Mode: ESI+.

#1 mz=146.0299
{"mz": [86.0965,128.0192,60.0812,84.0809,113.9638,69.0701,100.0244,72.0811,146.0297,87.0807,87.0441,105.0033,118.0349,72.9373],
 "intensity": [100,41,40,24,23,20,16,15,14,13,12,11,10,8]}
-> Likely magnesium adduct ion: MgC3H8NO4+. A better scan would help confirm this. (p = 0.94). It comes off at 0.4 min.

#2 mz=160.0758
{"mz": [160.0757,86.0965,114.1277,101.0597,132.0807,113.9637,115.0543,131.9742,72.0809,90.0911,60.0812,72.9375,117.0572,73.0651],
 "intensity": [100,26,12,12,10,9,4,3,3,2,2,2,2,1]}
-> Ion formula C10H10NO+; adduct and structure open. A better scan would help confirm this. It comes off at 0.4 min.

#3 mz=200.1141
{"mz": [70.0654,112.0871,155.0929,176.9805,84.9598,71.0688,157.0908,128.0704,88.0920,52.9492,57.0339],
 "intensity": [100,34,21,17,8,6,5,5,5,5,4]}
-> Best ion formula, uncertain: C7H14N5O2+. (p = 0.83). It comes off at 0.4 min.
Possible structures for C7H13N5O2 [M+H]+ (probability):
- CN1C(=O)C(NC(=N)N)=NCC1CO (8%)
- CN1CCC(O)C(O)(c2nn[nH]n2)C1 (in silico) (6%)
- something else (86%)
Peaks:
- 57.0339 = C3H5O+
- 70.0654 = C4H8N+
- 112.0871 = C5H10N3+ (C2H4N2O2 lost)
- 155.0929 = C6H11N4O+ (CH3NO lost)

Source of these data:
Source given for the study: environmental samples
Instrument: Q Exactive
Run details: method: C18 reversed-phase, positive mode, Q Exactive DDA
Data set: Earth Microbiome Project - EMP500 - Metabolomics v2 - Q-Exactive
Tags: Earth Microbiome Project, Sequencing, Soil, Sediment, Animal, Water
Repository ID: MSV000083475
